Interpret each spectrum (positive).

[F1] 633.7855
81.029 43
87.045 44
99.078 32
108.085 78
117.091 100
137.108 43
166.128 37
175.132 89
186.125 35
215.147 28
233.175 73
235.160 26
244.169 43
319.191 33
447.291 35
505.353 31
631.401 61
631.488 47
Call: Small ions: 137.108 C8H13N2+, 117.091 C6H13O2+. No formula scored well. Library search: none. Retention 9.8 min.

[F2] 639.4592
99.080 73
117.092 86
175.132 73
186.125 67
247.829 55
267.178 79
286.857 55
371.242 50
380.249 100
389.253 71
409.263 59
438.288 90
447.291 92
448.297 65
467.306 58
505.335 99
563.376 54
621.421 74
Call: Small ions: 117.092 C6H13O2+. No formula scored well. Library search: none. Retention 9.8 min.

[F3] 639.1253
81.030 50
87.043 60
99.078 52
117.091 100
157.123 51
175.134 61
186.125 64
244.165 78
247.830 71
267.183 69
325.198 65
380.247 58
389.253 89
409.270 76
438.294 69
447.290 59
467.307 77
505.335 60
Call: Small ions: 157.123 C9H17O2+, 117.091 C6H13O2+, 87.043 C4H7O2+. No formula scored well. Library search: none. Retention 9.8 min.

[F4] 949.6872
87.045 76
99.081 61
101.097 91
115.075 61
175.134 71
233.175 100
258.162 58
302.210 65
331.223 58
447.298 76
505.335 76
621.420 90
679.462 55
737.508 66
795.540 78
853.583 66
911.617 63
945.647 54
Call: Small ions: 99.081 C6H11O+, 87.045 C4H7O2+. No formula scored well. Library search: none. Retention 9.8 min.

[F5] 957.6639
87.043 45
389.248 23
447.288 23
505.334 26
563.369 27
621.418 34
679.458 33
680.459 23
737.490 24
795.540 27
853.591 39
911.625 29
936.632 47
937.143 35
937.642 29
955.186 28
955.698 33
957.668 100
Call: Small ions: 87.043 C4H7O2+. No formula scored well. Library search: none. Retention 9.8 min.

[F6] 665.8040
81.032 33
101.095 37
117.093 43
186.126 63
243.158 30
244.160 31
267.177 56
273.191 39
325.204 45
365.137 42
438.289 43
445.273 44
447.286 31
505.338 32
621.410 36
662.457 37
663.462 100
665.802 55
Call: Likely inorganic or metal-containing ion. This scan alone may not settle the call. (p = 0.78). Retention 9.9 min.

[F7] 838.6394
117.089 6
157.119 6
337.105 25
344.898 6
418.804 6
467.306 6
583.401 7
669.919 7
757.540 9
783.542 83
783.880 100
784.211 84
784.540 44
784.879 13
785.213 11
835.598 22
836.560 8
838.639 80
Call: Ion formula probably C46H89NNaO10+. This ion alone may not settle the call. Some main peaks are unassigned, so the spectrum may be mixed. Retention 9.9 min.

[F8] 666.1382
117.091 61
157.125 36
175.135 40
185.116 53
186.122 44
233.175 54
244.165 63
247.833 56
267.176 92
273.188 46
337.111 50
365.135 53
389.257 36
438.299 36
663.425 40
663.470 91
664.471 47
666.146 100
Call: Likely inorganic or metal-containing ion. This scan alone may not settle the call. (p = 0.78). Retention 9.9 min.

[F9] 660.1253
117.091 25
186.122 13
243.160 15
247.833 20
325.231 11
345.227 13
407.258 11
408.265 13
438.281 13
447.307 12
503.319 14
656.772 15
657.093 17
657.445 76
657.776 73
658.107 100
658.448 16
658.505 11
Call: Small ions: 117.091 C6H13O2+. No formula scored well. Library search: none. Retention 9.9 min.

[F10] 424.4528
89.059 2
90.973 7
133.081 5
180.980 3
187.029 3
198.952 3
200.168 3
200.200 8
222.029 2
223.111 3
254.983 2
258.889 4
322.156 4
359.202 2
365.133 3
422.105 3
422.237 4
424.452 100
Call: Ion formula probably C28H58NO+. This scan alone may not settle the call. Retention 9.9 min.

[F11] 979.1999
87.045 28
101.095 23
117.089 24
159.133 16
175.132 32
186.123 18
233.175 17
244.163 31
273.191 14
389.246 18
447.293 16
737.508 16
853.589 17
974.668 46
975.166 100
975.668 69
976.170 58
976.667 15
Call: Small ions: 87.045 C4H7O2+. No formula scored well. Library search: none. Retention 10.0 min.

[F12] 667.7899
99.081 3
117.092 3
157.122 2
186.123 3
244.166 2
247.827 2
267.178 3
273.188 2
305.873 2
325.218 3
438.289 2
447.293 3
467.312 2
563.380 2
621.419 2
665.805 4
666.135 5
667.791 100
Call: Likely inorganic or metal-containing ion. This scan alone may not settle the call. (p = 0.78). Retention 10.0 min.

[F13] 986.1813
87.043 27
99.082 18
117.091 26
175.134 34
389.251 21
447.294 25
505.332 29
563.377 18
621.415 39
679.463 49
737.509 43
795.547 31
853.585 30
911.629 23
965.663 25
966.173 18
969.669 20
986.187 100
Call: Neutral losses: HF to 966.173. Small ions: 117.091 C6H13O2+. No formula scored well. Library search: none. Retention 10.0 min.

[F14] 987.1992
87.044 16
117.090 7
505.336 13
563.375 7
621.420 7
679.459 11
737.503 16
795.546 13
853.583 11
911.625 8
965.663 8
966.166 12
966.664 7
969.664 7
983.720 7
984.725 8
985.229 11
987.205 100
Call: Small ions: 87.044 C4H7O2+. No formula scored well. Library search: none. Retention 10.1 min.

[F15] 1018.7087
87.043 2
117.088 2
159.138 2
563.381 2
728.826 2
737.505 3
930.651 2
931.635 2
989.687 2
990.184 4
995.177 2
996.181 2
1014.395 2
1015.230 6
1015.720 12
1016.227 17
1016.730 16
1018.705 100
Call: Small ions: 159.138 C9H19O2+, 87.043 C4H7O2+. No formula scored well. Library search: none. Retention 10.1 min.

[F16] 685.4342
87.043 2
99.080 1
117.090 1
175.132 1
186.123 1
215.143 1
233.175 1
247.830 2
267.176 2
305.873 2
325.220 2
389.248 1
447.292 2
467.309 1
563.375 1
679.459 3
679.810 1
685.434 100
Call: Ion formula probably C42H63NaO4P+. This ion alone may not settle the call. Retention 10.3 min.

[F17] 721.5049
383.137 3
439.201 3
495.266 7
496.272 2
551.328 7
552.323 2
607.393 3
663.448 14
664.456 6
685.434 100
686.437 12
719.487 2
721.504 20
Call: Ion formula probably C44H70N2O4P+. This ion alone may not settle the call. Some main peaks are unassigned, so the spectrum may be mixed. Retention 10.3 min.

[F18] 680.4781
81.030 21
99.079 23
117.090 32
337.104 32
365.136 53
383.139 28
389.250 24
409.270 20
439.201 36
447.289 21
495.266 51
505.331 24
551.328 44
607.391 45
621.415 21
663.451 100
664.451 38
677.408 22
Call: Ion formula probably C42H67NO4P+. Retention 10.3 min.

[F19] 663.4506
87.043 8
117.095 9
251.045 12 C12H12O4P+
258.164 7
327.077 52 C18H16O4P+
337.107 7
383.135 48
384.139 32
439.203 55 C26H32O4P+
440.200 13
495.262 100 C30H40O4P+
496.264 25
551.326 56 C34H48O4P+
552.327 28
607.388 39 C38H56O4P+ (C4H8 lost)
608.389 13
609.400 11
663.453 89 precursor
Call: Tentatively Tris(2,4-di-tert-butylphenyl)phosphate, CC(C)(C)c1ccc(OP(=O)(Oc2ccc(C(C)(C)C)cc2C(C)(C)C)Oc2ccc(C(C)(C)C)cc2C(C)(C)C)c(C(C)(C)C)c1 or a related isomer (C42H63O4P, [M+H]+). This scan alone may not settle the call. (p = 0.54). Retention 10.3 min.
Structure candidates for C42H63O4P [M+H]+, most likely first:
Tris(2,4-di-tert-butylphenyl)phosphate, CC(C)(C)c1ccc(OP(=O)(Oc2ccc(C(C)(C)C)cc2C(C)(C)C)Oc2ccc(C(C)(C)C)cc2C(C)(C)C)c(C(C)(C)C)c1 (37%)
tris(2,5-ditert-butylphenyl) phosphate, CC(C)(C)c1ccc(C(C)(C)C)c(OP(=O)(Oc2cc(C(C)(C)C)ccc2C(C)(C)C)Oc2cc(C(C)(C)C)ccc2C(C)(C)C)c1 (3%)
not listed (60%)

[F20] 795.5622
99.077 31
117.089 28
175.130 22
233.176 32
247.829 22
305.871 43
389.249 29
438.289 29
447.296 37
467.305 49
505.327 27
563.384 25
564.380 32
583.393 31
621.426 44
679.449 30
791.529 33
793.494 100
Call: No formula scored well. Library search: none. Retention 10.4 min.

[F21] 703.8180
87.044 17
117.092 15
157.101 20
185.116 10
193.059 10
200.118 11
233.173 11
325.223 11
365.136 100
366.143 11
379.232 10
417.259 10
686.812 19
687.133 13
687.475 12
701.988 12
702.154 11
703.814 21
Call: Small ions: 157.101 C12H13+, 87.044 C4H7O2+. No formula scored well. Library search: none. Retention 10.4 min.

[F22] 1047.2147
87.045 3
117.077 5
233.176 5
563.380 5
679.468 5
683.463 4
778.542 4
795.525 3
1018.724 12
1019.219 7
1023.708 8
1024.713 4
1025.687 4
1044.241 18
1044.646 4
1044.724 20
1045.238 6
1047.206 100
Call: Neutral losses: CO to 1019.219. Small ions: 87.045 C4H7O2+. No formula scored well. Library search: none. Retention 10.4 min.

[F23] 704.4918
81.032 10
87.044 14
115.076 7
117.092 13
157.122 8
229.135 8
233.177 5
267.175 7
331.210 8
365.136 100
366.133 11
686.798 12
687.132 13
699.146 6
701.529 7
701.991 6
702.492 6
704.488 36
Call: Small ions: 157.122 C9H17O2+, 117.092 C6H13O2+, 87.044 C4H7O2+. No formula scored well. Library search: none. Retention 10.4 min.

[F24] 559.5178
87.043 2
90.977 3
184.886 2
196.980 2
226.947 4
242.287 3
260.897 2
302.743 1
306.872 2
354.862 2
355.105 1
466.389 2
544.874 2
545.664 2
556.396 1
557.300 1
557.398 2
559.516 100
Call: Ion formula probably C34H68N2NaO2+. This ion alone may not settle the call. Retention 10.4 min.

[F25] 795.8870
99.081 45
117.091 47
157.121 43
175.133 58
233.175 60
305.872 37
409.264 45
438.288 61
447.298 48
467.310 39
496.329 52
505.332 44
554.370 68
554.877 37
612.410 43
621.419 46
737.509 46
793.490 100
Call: Small ions: 99.081 C6H11O+. No formula scored well. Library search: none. Retention 10.4 min.

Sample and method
Organism or sample type: Homo sapiens
Instrument: maXis
Material: feces
Dataset: Danone fermentation study
Keywords: fecal, fermentation, fermented foods
MassIVE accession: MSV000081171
